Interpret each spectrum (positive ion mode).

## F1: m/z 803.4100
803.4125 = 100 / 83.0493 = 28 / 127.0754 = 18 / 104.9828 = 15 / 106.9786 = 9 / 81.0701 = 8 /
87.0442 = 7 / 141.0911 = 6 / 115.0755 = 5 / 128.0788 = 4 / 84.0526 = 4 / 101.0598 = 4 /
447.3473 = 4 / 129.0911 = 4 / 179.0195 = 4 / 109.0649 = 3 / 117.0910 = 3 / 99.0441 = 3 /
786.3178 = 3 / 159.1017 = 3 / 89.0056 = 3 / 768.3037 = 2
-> Fragments with one fitting formula: 159.1017 C8H15O3+, 141.0911 C8H13O2+, 129.0911 C7H13O2+, 127.0754 C7H11O2+, 117.0910 C6H13O2+, 115.0755 C6H11O2+, 109.0649 C7H9O+, 101.0598 C5H9O2+, 99.0441 C5H7O2+, 87.0442 C4H7O2+, 83.0493 C5H7O+, 81.0701 C6H9+. Retention time: 553 s.

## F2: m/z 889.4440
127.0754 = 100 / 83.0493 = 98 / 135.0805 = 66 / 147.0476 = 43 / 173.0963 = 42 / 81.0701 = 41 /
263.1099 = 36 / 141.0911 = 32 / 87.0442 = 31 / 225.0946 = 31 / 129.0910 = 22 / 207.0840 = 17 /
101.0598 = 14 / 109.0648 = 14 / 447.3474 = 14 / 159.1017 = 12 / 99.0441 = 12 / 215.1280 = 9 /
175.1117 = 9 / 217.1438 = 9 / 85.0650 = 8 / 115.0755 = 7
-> Fragments with one fitting formula: 159.1017 C8H15O3+, 141.0911 C8H13O2+, 135.0805 C9H11O+, 129.0910 C7H13O2+, 127.0754 C7H11O2+, 115.0755 C6H11O2+, 109.0648 C7H9O+, 101.0598 C5H9O2+, 99.0441 C5H7O2+, 87.0442 C4H7O2+, 85.0650 C5H9O+, 83.0493 C5H7O+, 81.0701 C6H9+. Retention time: 554 s.

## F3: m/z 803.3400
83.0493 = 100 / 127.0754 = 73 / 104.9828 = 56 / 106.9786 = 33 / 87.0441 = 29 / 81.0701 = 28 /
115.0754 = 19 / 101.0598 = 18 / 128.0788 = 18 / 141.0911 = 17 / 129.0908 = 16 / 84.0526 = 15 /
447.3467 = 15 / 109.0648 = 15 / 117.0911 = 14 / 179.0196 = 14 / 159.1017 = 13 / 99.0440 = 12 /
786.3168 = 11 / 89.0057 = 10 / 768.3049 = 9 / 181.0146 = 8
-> Fragments with one fitting formula: 159.1017 C8H15O3+, 141.0911 C8H13O2+, 129.0908 C7H13O2+, 127.0754 C7H11O2+, 117.0911 C6H13O2+, 115.0754 C6H11O2+, 109.0648 C7H9O+, 101.0598 C5H9O2+, 99.0440 C5H7O2+, 87.0441 C4H7O2+, 83.0493 C5H7O+, 81.0701 C6H9+. Retention time: 555 s.

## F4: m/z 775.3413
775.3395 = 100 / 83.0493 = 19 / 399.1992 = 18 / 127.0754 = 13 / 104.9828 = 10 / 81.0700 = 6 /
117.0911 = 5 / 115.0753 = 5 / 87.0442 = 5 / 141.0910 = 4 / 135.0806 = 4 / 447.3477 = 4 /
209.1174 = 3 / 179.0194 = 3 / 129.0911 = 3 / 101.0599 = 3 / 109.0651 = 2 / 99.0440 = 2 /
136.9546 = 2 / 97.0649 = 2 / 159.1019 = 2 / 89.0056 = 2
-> Fragments with one fitting formula: 159.1019 C8H15O3+, 141.0910 C8H13O2+, 135.0806 C9H11O+, 129.0911 C7H13O2+, 127.0754 C7H11O2+, 117.0911 C6H13O2+, 115.0753 C6H11O2+, 109.0651 C7H9O+, 101.0599 C5H9O2+, 99.0440 C5H7O2+, 97.0649 C6H9O+, 87.0442 C4H7O2+, 83.0493 C5H7O+, 81.0700 C6H9+. Retention time: 555 s.

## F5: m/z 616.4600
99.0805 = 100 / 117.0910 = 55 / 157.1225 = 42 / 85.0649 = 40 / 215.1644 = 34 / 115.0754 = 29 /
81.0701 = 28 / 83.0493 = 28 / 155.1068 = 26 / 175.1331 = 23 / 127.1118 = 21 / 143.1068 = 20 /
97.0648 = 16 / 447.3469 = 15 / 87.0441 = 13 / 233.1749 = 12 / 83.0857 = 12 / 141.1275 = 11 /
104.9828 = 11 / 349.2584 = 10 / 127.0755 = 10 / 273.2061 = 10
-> Fragments with one fitting formula: 157.1225 C9H17O2+, 155.1068 C9H15O2+, 143.1068 C8H15O2+, 141.1275 C9H17O+, 127.1118 C8H15O+, 127.0755 C7H11O2+, 117.0910 C6H13O2+, 115.0754 C6H11O2+, 99.0805 C6H11O+, 97.0648 C6H9O+, 87.0441 C4H7O2+, 85.0649 C5H9O+, 83.0857 C6H11+, 83.0493 C5H7O+, 81.0701 C6H9+. Retention time: 555 s.

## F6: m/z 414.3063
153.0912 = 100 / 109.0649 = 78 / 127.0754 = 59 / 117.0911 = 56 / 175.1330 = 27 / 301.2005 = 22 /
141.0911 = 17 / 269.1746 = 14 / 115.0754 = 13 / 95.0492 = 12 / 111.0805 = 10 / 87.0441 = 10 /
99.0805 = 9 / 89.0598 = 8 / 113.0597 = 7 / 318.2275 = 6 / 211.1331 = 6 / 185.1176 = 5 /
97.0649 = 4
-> Fragments with one fitting formula: 141.0911 C8H13O2+, 127.0754 C7H11O2+, 117.0911 C6H13O2+, 115.0754 C6H11O2+, 113.0597 C6H9O2+, 111.0805 C7H11O+, 109.0649 C7H9O+, 99.0805 C6H11O+, 95.0492 C6H7O+, 89.0598 C4H9O2+, 87.0441 C4H7O2+. Retention time: 556 s.

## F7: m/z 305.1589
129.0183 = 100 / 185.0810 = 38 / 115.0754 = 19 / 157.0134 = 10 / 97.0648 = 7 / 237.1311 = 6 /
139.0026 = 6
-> Fragments with one fitting formula: 129.0183 C5H5O4+, 115.0754 C6H11O2+, 97.0648 C6H9O+. Retention time: 557 s.

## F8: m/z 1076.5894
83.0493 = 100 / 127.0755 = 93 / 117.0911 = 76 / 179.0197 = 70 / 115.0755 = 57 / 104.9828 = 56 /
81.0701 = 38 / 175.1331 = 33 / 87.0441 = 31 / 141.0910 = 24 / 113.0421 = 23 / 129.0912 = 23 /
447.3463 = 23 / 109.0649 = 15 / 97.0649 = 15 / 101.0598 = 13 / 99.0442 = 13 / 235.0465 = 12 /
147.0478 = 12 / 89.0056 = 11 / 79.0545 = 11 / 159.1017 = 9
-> Fragments with one fitting formula: 159.1017 C8H15O3+, 141.0910 C8H13O2+, 129.0912 C7H13O2+, 127.0755 C7H11O2+, 117.0911 C6H13O2+, 115.0755 C6H11O2+, 109.0649 C7H9O+, 101.0598 C5H9O2+, 99.0442 C5H7O2+, 97.0649 C6H9O+, 87.0441 C4H7O2+, 83.0493 C5H7O+, 81.0701 C6H9+, 79.0545 C6H7+. Retention time: 557 s.

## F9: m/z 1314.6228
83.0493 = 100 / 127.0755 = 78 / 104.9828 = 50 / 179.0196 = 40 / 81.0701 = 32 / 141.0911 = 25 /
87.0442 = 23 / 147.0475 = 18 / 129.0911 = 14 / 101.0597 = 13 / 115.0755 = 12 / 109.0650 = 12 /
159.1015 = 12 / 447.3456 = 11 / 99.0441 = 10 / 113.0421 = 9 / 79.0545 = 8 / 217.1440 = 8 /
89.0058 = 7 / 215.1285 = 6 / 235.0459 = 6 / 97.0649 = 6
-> Fragments with one fitting formula: 159.1015 C8H15O3+, 141.0911 C8H13O2+, 129.0911 C7H13O2+, 127.0755 C7H11O2+, 115.0755 C6H11O2+, 109.0650 C7H9O+, 101.0597 C5H9O2+, 99.0441 C5H7O2+, 97.0649 C6H9O+, 87.0442 C4H7O2+, 83.0493 C5H7O+, 81.0701 C6H9+, 79.0545 C6H7+. Retention time: 557 s.

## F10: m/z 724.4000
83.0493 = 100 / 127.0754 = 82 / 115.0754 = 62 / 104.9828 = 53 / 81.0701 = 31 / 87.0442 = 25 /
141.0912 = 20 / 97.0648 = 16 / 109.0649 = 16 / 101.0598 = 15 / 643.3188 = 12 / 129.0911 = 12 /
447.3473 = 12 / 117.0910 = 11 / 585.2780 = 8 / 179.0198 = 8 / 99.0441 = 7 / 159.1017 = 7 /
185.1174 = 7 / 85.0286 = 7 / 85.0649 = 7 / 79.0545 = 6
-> Fragments with one fitting formula: 159.1017 C8H15O3+, 141.0912 C8H13O2+, 129.0911 C7H13O2+, 127.0754 C7H11O2+, 117.0910 C6H13O2+, 115.0754 C6H11O2+, 109.0649 C7H9O+, 101.0598 C5H9O2+, 99.0441 C5H7O2+, 97.0648 C6H9O+, 87.0442 C4H7O2+, 85.0649 C5H9O+, 85.0286 C4H5O2+, 83.0493 C5H7O+, 81.0701 C6H9+, 79.0545 C6H7+. Retention time: 559 s.

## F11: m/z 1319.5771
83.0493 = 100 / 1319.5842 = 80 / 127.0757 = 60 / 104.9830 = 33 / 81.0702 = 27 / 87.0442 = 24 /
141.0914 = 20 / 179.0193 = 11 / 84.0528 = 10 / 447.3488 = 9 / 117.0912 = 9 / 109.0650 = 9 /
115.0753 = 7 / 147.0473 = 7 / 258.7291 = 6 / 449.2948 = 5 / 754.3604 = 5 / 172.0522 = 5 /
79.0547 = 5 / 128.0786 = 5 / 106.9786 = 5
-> Fragments with one fitting formula: 141.0914 C8H13O2+, 127.0757 C7H11O2+, 117.0912 C6H13O2+, 115.0753 C6H11O2+, 109.0650 C7H9O+, 87.0442 C4H7O2+, 83.0493 C5H7O+, 81.0702 C6H9+, 79.0547 C6H7+. Retention time: 561 s.

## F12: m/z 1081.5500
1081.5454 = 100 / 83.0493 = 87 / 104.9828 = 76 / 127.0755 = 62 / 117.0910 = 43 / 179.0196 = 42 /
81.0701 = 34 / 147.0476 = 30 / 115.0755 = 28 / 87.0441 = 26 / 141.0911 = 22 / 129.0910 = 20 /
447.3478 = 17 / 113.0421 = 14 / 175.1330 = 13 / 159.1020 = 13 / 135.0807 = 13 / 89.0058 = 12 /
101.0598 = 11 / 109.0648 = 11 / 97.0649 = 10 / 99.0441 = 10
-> Fragments with one fitting formula: 159.1020 C8H15O3+, 141.0911 C8H13O2+, 135.0807 C9H11O+, 129.0910 C7H13O2+, 127.0755 C7H11O2+, 117.0910 C6H13O2+, 115.0755 C6H11O2+, 109.0648 C7H9O+, 101.0598 C5H9O2+, 99.0441 C5H7O2+, 97.0649 C6H9O+, 87.0441 C4H7O2+, 83.0493 C5H7O+, 81.0701 C6H9+. Retention time: 562 s.

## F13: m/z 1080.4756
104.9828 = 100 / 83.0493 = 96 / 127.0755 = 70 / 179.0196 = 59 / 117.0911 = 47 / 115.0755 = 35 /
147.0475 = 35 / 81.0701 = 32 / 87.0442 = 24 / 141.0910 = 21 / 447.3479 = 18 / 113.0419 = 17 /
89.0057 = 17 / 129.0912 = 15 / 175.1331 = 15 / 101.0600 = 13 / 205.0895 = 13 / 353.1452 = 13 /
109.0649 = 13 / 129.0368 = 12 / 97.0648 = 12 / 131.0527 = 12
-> Fragments with one fitting formula: 141.0910 C8H13O2+, 129.0912 C7H13O2+, 127.0755 C7H11O2+, 117.0911 C6H13O2+, 115.0755 C6H11O2+, 109.0649 C7H9O+, 101.0600 C5H9O2+, 97.0648 C6H9O+, 87.0442 C4H7O2+, 83.0493 C5H7O+, 81.0701 C6H9+. Retention time: 563 s.

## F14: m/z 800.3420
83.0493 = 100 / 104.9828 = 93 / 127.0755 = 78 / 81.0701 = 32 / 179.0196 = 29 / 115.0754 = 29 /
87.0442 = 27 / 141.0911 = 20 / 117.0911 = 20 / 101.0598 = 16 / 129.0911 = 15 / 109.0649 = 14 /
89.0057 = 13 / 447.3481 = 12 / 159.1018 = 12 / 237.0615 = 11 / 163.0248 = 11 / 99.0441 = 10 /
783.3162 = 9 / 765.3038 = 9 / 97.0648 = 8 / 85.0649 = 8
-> Fragments with one fitting formula: 159.1018 C8H15O3+, 141.0911 C8H13O2+, 129.0911 C7H13O2+, 127.0755 C7H11O2+, 117.0911 C6H13O2+, 115.0754 C6H11O2+, 109.0649 C7H9O+, 101.0598 C5H9O2+, 99.0441 C5H7O2+, 97.0648 C6H9O+, 87.0442 C4H7O2+, 85.0649 C5H9O+, 83.0493 C5H7O+, 81.0701 C6H9+. Retention time: 564 s.

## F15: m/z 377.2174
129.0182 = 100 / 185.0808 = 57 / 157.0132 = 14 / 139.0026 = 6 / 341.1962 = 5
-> Fragments with one fitting formula: 157.0132 C6H5O5+, 129.0182 C5H5O4+. Retention time: 565 s.

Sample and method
Source given for the study: environmental samples
Mass spectrometer: Q Exactive
Preparation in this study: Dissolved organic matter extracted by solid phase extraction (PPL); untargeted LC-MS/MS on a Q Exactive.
Extract: solid phase extraction PPL
Material: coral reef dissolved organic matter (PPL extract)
Setting: coral reef incubation experiment
Data set: Coral reef DOM - REACTOME Hawaii 2017
Tags: Coral, Incubation, Marine DOM
